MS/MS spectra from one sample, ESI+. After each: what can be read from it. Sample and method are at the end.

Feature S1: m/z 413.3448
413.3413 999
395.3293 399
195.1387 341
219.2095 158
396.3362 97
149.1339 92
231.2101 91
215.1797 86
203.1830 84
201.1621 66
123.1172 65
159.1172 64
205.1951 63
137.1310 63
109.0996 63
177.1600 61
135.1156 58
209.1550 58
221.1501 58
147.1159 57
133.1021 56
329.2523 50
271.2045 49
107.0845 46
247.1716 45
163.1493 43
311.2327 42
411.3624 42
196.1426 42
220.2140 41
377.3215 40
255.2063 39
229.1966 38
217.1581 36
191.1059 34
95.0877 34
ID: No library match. No formula scored well. Losses from the precursor: 2 H2O to 377.3215. Low-mass fragments fit 159.1172 C12H15+, 133.1021 C10H13+, 123.1172 C9H15+. Observed at 539 s.

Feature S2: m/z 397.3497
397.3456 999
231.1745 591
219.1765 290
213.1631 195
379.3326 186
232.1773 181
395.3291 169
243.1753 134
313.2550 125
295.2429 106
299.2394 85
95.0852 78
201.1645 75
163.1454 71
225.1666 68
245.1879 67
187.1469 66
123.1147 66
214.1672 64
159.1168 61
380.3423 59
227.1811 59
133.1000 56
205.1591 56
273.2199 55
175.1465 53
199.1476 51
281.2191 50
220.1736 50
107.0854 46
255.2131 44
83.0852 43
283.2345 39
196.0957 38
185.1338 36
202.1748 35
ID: The ion is C28H45O+. Observed at 541 s.

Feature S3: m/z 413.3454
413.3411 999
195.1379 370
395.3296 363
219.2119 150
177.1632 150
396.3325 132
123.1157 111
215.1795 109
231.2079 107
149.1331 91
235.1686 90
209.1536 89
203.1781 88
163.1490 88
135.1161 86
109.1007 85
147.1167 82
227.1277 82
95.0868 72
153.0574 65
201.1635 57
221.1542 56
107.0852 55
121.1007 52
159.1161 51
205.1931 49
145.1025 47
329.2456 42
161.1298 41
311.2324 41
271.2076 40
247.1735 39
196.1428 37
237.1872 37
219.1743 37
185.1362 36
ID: Likely formula C28H44O2 ([M+H]+, ion C28H45O2+). Estimated probability 0.82. Observed at 541 s.
Assigned peaks: 107.0852 C8H11+ | 109.1007 C8H13+ | 135.1161 C10H15+ | 159.1161 C12H15+ | 163.1490 C12H19+ | 177.1632 C13H21+ | 195.1379 C12H19O2+ | 201.1635 C15H21+ | 209.1536 C13H21O2+ | 215.1795 C16H23+ | 219.1743 C15H23O+ | 219.2119 C16H27+ | 221.1542 C14H21O2+ | 235.1686 C15H23O2+ | 395.3296 C28H43O+ | 413.3411 C28H45O2+ precursor

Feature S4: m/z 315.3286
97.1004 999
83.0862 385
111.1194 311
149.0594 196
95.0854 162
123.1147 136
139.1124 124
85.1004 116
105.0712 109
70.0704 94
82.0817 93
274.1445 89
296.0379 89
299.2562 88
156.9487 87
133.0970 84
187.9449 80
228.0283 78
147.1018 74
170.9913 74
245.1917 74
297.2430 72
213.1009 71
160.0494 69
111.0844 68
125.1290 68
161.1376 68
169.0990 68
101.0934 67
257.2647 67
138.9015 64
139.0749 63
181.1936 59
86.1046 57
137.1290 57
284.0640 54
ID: Best ion formula, uncertain: C20H43O2+. Estimated probability 0.53. Observed at 528 s.
Chance of each structure for C20H42O2 [M+H]+: 2,9-dibutyl-2,9-dimethyldecane-1,10-diol, CCCCC(C)(CO)CCCCCCC(C)(CO)CCCC (0.09) | icosane-1,2-diol, CCCCCCCCCCCCCCCCCCC(O)CO (0.06) | 5,8-dibutyldodecane-5,8-diol, CCCCC(O)(CCCC)CCC(O)(CCCC)CCCC (0.04) | icosane-1,16-diol, CCCCC(O)CCCCCCCCCCCCCCCO (0.04) | 1,20-Eicosanediol, OCCCCCCCCCCCCCCCCCCCCO (0.03) | other (0.74)
Assigned peaks: 83.0862 C6H11+ | 85.1004 C6H13+ | 95.0854 C7H11+ | 97.1004 C7H13+

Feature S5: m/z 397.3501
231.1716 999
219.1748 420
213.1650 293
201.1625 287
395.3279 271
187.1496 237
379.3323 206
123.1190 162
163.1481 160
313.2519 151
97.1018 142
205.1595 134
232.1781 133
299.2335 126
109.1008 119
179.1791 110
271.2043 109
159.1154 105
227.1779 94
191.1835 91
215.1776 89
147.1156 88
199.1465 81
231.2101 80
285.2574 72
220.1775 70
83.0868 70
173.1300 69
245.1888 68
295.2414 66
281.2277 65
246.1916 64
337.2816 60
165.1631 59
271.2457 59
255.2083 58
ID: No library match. No formula scored well. Low-mass fragments fit 163.1481 C12H19+, 109.1008 C8H13+, 97.1018 C7H13+. Observed at 543 s.

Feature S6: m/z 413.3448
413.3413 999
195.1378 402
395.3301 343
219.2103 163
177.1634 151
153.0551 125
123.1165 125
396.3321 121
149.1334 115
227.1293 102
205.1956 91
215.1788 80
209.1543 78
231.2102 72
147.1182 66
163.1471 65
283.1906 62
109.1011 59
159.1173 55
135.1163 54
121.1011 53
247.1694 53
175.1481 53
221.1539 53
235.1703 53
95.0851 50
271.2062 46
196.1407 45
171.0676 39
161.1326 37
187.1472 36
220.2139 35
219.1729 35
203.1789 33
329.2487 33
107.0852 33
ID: Likely formula C28H44O2 ([M+H]+, ion C28H45O2+). Estimated probability 0.82. Observed at 545 s.
Assigned peaks: 95.0851 C7H11+ | 107.0852 C8H11+ | 109.1011 C8H13+ | 123.1165 C9H15+ | 135.1163 C10H15+ | 159.1173 C12H15+ | 161.1326 C12H17+ | 175.1481 C13H19+ | 177.1634 C13H21+ | 195.1378 C12H19O2+ | 203.1789 C15H23+ | 205.1956 C15H25+ | 209.1543 C13H21O2+ | 215.1788 C16H23+ | 219.2103 C16H27+ | 221.1539 C14H21O2+ | 231.2102 C17H27+ | 235.1703 C15H23O2+ | 247.1694 C16H23O2+ | 271.2062 C19H27O+ | 329.2487 C22H33O2+ | 395.3301 C28H43O+ | 413.3413 C28H45O2+ precursor

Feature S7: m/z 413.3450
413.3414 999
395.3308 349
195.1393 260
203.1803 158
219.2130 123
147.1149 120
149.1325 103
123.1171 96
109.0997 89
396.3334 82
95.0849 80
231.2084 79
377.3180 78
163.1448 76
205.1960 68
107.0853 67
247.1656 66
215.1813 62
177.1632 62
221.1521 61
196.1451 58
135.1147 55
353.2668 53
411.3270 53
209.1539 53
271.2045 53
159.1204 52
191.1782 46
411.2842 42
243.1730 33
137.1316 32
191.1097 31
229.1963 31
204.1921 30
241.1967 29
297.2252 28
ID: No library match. No formula scored well. Losses from the precursor: H2O to 395.3308. Low-mass fragments fit 123.1171 C9H15+, 107.0853 C8H11+, 95.0849 C7H11+. Observed at 538 s.

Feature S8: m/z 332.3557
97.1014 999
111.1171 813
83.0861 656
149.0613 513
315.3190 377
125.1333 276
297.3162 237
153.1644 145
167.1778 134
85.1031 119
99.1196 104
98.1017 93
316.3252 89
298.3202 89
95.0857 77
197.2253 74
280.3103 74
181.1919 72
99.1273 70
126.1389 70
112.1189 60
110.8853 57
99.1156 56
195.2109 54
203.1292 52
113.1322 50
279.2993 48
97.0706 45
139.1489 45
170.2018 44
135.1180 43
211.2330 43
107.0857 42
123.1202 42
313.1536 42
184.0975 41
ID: Best ion formula, uncertain: C20H46NO2+. Estimated probability 0.51. Observed at 527 s.
Assigned peaks: 83.0861 C6H11+ | 95.0857 C7H11+ | 97.1014 C7H13+ | 111.1171 C8H15+ | 113.1322 C8H17+ | 125.1333 C9H17+ | 139.1489 C10H19+ | 153.1644 C11H21+ | 297.3162 C20H41O+

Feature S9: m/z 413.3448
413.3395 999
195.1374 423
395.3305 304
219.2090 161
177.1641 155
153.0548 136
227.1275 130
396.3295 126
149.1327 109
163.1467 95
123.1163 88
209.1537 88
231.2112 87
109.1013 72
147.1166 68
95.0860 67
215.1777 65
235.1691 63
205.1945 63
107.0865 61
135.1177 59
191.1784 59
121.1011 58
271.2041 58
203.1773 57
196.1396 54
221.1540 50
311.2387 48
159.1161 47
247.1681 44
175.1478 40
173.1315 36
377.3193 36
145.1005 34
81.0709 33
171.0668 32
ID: Likely formula C28H44O2 ([M+H]+, ion C28H45O2+). Estimated probability 0.82. Observed at 543 s.
Assigned peaks: 81.0709 C6H9+ | 95.0860 C7H11+ | 107.0865 C8H11+ | 109.1013 C8H13+ | 123.1163 C9H15+ | 135.1177 C10H15+ | 145.1005 C11H13+ | 159.1161 C12H15+ | 175.1478 C13H19+ | 177.1641 C13H21+ | 195.1374 C12H19O2+ | 205.1945 C15H25+ | 209.1537 C13H21O2+ | 221.1540 C14H21O2+ | 231.2112 C17H27+ | 235.1691 C15H23O2+ | 311.2387 C22H31O+ | 377.3193 C28H41+ | 395.3305 C28H43O+ | 413.3395 C28H45O2+ precursor

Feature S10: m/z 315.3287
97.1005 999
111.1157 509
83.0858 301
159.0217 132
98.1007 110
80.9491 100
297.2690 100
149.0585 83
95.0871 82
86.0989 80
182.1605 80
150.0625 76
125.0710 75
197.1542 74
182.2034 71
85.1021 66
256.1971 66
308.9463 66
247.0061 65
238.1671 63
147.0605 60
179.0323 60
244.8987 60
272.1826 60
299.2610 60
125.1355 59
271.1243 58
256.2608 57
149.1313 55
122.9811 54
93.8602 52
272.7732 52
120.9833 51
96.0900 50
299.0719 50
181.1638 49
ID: Best ion formula, uncertain: C20H43O2+. Estimated probability 0.54. Observed at 530 s.
Chance of each structure for C20H42O2 [M+H]+: icosane-1,2-diol, CCCCCCCCCCCCCCCCCCC(O)CO (0.05) | 1,20-Eicosanediol, OCCCCCCCCCCCCCCCCCCCCO (0.04) | CCCCCCCCCCOCCCC(O)CCCCCC (in silico) (0.04) | icosane-1,4-diol, CCCCCCCCCCCCCCCCC(O)CCCO (0.03) | other (0.84)
Assigned peaks: 83.0858 C6H11+ | 85.1021 C6H13+ | 97.1005 C7H13+

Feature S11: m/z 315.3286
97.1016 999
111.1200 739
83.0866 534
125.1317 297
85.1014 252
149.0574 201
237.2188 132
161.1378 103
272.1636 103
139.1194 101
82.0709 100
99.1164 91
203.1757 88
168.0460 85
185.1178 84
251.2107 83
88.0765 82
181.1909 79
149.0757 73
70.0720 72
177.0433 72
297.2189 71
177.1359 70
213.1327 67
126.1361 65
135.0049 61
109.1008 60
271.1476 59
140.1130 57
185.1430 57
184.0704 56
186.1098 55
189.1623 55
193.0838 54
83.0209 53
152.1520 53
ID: Best ion formula, uncertain: C20H43O2+. Observed at 528 s.

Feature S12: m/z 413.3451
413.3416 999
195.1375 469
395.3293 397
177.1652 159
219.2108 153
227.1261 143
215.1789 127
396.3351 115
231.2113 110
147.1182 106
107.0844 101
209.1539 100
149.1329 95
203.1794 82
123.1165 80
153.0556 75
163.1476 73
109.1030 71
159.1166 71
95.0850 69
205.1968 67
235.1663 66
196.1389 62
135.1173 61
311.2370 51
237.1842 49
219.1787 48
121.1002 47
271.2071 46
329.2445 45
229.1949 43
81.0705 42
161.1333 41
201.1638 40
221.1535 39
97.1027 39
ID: Likely formula C28H44O2 ([M+H]+, ion C28H45O2+). Estimated probability 0.82. Observed at 543 s.
Assigned peaks: 81.0705 C6H9+ | 95.0850 C7H11+ | 123.1165 C9H15+ | 135.1173 C10H15+ | 159.1166 C12H15+ | 161.1333 C12H17+ | 163.1476 C12H19+ | 195.1375 C12H19O2+ | 201.1638 C15H21+ | 203.1794 C15H23+ | 209.1539 C13H21O2+ | 215.1789 C16H23+ | 219.2108 C16H27+ | 221.1535 C14H21O2+ | 229.1949 C17H25+ | 231.2113 C17H27+ | 237.1842 C15H25O2+ | 271.2071 C19H27O+ | 311.2370 C22H31O+ | 413.3416 C28H45O2+ precursor

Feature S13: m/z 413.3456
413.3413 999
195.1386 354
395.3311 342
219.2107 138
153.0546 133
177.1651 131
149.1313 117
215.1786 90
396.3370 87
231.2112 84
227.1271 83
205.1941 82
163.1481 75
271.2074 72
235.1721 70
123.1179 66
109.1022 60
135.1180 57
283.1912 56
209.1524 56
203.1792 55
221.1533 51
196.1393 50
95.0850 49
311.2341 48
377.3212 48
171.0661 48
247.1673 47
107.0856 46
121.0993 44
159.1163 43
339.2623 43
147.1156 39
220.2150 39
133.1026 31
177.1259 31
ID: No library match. Tentative formulas, best first: C28H45O2+ (42% of fragment height). Assuming C28H45O2+: peaks explained: 395.3311 C28H43O+, 377.3212 C28H41+, 231.2112 C17H27+, 221.1533 C14H21O2+, 219.2107 C16H27+, 215.1786 C16H23+, 203.1792 C15H23+, 195.1386 C12H19O2+, 163.1481 C12H19+, 159.1163 C12H15+, 135.1180 C10H15+, 123.1179 C9H15+, 109.1022 C8H13+, 107.0856 C8H11+, 95.0850 C7H11+. Losses from the precursor: H2O to 395.3311, 2 H2O to 377.3212. Observed at 544 s.

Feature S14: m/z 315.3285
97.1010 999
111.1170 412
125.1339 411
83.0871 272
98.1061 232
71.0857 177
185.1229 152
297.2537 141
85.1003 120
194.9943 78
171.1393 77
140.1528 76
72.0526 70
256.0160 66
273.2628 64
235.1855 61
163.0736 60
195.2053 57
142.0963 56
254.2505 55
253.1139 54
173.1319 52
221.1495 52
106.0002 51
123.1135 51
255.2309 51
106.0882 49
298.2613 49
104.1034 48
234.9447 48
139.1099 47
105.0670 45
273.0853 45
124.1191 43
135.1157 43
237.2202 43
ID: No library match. No formula scored well. Low-mass fragments fit 111.1170 C8H15+, 97.1010 C7H13+, 71.0857 C5H11+. Observed at 526 s.

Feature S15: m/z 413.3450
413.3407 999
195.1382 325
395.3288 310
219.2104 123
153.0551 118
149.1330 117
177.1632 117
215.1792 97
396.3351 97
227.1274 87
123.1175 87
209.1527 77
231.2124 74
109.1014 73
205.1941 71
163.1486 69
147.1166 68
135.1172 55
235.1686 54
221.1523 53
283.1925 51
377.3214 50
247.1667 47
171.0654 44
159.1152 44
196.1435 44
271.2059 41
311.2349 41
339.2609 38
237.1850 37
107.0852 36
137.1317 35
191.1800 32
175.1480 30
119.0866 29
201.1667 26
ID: Likely formula C28H44O2 ([M+H]+, ion C28H45O2+). Estimated probability 0.82. Observed at 546 s.
Assigned peaks: 107.0852 C8H11+ | 109.1014 C8H13+ | 119.0866 C9H11+ | 123.1175 C9H15+ | 135.1172 C10H15+ | 137.1317 C10H17+ | 163.1486 C12H19+ | 175.1480 C13H19+ | 177.1632 C13H21+ | 191.1800 C14H23+ | 195.1382 C12H19O2+ | 215.1792 C16H23+ | 219.2104 C16H27+ | 235.1686 C15H23O2+ | 237.1850 C15H25O2+ | 271.2059 C19H27O+ | 377.3214 C28H41+ | 413.3407 C28H45O2+ precursor

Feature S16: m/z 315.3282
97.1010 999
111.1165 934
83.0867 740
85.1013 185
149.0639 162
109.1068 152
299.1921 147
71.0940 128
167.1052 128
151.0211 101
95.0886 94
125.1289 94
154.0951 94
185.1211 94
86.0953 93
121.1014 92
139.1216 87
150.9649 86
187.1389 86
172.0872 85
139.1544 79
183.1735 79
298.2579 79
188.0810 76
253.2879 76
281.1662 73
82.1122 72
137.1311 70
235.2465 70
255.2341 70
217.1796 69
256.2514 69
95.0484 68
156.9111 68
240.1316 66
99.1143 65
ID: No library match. No formula scored well. Low-mass fragments fit 111.1165 C8H15+, 97.1010 C7H13+, 85.1013 C6H13+. Observed at 527 s.

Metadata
Source: Euphorbia hyssopifolia
Acquired on: Maxis II q-TOF
Preparation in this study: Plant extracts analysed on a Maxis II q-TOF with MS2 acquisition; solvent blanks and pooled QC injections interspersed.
Material: stem
Data set: Various plant parts
MassIVE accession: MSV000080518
